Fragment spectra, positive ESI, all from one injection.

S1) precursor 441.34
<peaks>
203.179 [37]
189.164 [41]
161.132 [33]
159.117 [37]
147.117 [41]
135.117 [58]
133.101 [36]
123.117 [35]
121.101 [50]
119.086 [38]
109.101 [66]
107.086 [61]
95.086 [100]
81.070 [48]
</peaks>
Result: By mass alone: 119.086 C9H11+, 109.101 C8H13+, 107.086 C8H11+, 95.086 C7H11+, 81.070 C6H9+. No formula scored well. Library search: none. Retention 334 s.

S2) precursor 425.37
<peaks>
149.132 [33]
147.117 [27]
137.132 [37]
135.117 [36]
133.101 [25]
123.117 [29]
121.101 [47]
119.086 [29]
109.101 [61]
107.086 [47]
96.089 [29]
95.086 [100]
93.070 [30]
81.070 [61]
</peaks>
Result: By mass alone: 137.132 C10H17+, 119.086 C9H11+, 109.101 C8H13+, 107.086 C8H11+, 95.086 C7H11+, 93.070 C7H9+, 81.070 C6H9+. No formula scored well. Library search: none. Retention 300 s.

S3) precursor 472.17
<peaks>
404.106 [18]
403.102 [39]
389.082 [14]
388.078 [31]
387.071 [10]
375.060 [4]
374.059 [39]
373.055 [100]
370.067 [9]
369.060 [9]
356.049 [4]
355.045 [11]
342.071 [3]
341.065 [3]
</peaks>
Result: Ion C25H27O9+, likely [M+H]+ of C25H26O9; structure open. What was isolated is the M+1 isotope of that ion. Confidence 0.76. Retention 350 s.

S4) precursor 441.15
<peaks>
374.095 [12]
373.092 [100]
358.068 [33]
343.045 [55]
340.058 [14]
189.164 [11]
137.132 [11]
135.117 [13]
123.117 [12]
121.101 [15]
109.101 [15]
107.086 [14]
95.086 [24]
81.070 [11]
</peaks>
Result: By mass alone: 137.132 C10H17+, 109.101 C8H13+, 107.086 C8H11+, 95.086 C7H11+, 81.070 C6H9+. No formula scored well. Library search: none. Retention 314 s.

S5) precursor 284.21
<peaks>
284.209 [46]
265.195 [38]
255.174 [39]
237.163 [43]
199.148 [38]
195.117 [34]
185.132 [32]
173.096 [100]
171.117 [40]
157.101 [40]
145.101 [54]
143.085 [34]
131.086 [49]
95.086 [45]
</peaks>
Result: By mass alone: 171.117 C13H15+, 143.085 C11H11+, 131.086 C10H11+, 95.086 C7H11+. No formula scored well. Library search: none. Retention 323 s.

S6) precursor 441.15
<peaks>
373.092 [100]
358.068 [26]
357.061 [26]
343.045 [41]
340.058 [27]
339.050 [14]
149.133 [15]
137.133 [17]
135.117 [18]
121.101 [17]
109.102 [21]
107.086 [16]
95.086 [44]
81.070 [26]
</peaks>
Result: By mass alone: 137.133 C10H17+, 109.102 C8H13+, 107.086 C8H11+, 95.086 C7H11+, 81.070 C6H9+. No formula scored well. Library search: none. Retention 342 s.

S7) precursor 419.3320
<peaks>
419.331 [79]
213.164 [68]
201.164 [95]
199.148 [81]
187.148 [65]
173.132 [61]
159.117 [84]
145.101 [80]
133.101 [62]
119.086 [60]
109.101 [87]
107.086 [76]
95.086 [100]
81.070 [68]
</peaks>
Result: By mass alone: 119.086 C9H11+, 109.101 C8H13+, 107.086 C8H11+, 95.086 C7H11+, 81.070 C6H9+. No formula scored well. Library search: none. Retention 283 s.

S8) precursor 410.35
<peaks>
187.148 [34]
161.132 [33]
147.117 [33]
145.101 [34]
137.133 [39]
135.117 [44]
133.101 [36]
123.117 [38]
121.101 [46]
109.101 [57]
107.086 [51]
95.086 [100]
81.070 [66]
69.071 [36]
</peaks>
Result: The ion is C29H45O+. What was isolated is the M+1 isotope of that ion. Confidence 0.95. Retention 312 s.

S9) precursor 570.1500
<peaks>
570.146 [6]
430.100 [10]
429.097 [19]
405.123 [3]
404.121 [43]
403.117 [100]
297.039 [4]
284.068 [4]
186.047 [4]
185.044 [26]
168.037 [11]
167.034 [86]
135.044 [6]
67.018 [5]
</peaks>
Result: Tentative composition C32H25O10+. What was isolated is the M+1 isotope of that ion. Confidence 0.53. Retention 308 s.

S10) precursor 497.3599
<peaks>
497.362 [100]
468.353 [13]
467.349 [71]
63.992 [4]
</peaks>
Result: No formula scored well. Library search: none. Retention 326 s.

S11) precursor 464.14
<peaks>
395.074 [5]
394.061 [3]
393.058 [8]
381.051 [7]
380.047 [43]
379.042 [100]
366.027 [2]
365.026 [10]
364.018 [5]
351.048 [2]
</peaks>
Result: Tentative composition C24H24NaO8+. What was isolated is the M+1 isotope of that ion. Confidence 0.72. Retention 316 s.

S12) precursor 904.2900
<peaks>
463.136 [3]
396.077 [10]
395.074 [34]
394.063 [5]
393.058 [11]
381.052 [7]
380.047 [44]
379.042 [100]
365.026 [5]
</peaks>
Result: Tentative composition C48H48NaO16+. What was isolated is the M+1 isotope of that ion. Confidence 0.86. Retention 315 s.

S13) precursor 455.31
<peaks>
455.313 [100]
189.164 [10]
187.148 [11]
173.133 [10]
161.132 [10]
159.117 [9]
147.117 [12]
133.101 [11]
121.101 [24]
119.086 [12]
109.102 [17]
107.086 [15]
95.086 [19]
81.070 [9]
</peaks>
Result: By mass alone: 119.086 C9H11+, 109.102 C8H13+, 107.086 C8H11+, 95.086 C7H11+, 81.070 C6H9+. No formula scored well. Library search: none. Retention 286 s.

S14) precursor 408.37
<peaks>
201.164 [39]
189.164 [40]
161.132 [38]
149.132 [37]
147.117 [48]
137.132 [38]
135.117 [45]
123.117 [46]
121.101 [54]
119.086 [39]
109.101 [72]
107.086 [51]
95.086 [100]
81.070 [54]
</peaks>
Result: Tentative composition C30H47+. What was isolated is the M+1 isotope of that ion. Confidence 0.85. Retention 320 s.

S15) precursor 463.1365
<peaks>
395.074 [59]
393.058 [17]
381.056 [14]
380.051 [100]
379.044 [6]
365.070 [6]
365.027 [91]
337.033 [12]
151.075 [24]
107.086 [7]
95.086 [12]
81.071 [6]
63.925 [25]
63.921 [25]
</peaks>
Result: By mass alone: 107.086 C8H11+, 95.086 C7H11+, 81.071 C6H9+. No formula scored well. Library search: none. Retention 339 s.

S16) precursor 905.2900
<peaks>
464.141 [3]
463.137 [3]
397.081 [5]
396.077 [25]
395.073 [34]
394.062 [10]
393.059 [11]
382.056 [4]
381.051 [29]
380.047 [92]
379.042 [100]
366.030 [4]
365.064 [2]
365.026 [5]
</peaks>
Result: Tentative composition C48H48NaO16+. What was isolated is the M+2 isotope of that ion. Confidence 0.83. Retention 316 s.

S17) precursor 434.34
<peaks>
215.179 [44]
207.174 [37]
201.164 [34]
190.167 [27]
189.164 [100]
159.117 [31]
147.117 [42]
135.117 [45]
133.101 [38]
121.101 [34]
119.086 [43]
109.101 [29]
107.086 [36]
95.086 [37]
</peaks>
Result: By mass alone: 119.086 C9H11+, 109.101 C8H13+, 107.086 C8H11+, 95.086 C7H11+. No formula scored well. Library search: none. Retention 322 s.

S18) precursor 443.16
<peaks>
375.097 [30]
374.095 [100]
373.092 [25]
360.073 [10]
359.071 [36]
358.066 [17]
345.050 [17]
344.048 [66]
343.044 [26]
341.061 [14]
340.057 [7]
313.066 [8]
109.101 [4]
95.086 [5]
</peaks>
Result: By mass alone: 95.086 C7H11+. No formula scored well. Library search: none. Retention 316 s.

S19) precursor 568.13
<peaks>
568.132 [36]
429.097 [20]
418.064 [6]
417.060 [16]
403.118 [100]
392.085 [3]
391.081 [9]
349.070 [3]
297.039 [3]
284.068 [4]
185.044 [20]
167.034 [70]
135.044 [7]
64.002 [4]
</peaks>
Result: Ion C32H23O10+, likely [M+H]+ of C32H22O10; structure open. What was isolated is the M+1 isotope of that ion. Confidence 0.72. Retention 308 s.

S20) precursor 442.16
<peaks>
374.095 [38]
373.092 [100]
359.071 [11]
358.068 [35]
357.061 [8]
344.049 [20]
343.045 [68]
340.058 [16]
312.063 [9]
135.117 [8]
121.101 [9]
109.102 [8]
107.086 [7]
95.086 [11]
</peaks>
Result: By mass alone: 109.102 C8H13+, 107.086 C8H11+, 95.086 C7H11+. No formula scored well. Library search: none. Retention 315 s.

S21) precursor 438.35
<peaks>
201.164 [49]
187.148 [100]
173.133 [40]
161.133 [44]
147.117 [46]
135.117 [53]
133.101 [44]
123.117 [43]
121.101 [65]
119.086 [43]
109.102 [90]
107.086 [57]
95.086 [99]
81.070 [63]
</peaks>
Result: By mass alone: 119.086 C9H11+, 109.102 C8H13+, 107.086 C8H11+, 95.086 C7H11+, 81.070 C6H9+. No formula scored well. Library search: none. Retention 312 s.

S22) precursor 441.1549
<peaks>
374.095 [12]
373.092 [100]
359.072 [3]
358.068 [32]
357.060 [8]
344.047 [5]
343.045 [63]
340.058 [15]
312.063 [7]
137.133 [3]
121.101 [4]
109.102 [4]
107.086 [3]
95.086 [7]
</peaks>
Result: By mass alone: 95.086 C7H11+. No formula scored well. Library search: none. Retention 318 s.

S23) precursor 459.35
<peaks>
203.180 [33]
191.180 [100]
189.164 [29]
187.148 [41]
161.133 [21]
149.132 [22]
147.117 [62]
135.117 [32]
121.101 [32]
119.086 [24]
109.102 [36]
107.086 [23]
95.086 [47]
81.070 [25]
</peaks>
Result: By mass alone: 119.086 C9H11+, 109.102 C8H13+, 107.086 C8H11+, 95.086 C7H11+, 81.070 C6H9+. No formula scored well. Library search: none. Retention 343 s.

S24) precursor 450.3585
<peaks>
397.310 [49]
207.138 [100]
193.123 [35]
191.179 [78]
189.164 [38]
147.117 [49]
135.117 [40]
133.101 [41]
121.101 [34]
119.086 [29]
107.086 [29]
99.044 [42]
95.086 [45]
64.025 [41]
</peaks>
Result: By mass alone: 119.086 C9H11+, 107.086 C8H11+, 99.044 C5H7O2+, 95.086 C7H11+. No formula scored well. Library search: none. Retention 287 s.

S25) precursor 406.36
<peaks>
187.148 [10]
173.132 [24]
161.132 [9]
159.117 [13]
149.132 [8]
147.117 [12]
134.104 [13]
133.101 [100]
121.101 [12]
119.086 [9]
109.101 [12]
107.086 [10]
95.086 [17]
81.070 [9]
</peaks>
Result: By mass alone: 119.086 C9H11+, 109.101 C8H13+, 107.086 C8H11+, 95.086 C7H11+, 81.070 C6H9+. No formula scored well. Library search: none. Retention 348 s.

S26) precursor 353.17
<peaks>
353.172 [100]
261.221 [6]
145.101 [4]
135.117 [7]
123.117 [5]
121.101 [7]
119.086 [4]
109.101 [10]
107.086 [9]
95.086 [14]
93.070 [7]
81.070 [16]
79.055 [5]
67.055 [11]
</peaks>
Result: By mass alone: 119.086 C9H11+, 109.101 C8H13+, 107.086 C8H11+, 95.086 C7H11+, 93.070 C7H9+, 81.070 C6H9+, 79.055 C6H7+, 67.055 C5H7+. No formula scored well. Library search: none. Retention 336 s.

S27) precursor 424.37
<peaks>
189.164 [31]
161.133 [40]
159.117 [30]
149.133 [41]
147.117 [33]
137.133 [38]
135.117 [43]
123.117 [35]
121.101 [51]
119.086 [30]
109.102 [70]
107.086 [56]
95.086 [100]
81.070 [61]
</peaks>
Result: By mass alone: 137.133 C10H17+, 119.086 C9H11+, 109.102 C8H13+, 107.086 C8H11+, 95.086 C7H11+, 81.070 C6H9+. No formula scored well. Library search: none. Retention 303 s.

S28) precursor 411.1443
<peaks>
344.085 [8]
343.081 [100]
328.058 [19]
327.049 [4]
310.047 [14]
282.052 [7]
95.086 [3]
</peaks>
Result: No formula scored well. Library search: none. Retention 330 s.

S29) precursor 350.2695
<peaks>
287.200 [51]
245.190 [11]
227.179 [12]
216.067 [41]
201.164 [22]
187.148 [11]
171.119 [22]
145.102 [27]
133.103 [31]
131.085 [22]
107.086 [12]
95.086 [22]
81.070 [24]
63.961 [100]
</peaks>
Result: By mass alone: 131.085 C10H11+, 107.086 C8H11+, 95.086 C7H11+, 81.070 C6H9+. No formula scored well. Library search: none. Retention 301 s.

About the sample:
Organism: Euphorbiaceae
Acquired on: Q-Exactive Plus
Preparation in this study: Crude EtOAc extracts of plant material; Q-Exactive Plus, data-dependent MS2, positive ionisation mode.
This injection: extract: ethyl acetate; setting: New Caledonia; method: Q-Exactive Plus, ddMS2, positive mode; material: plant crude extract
Project: New Caledonian Euphorbiaceae part1
MassIVE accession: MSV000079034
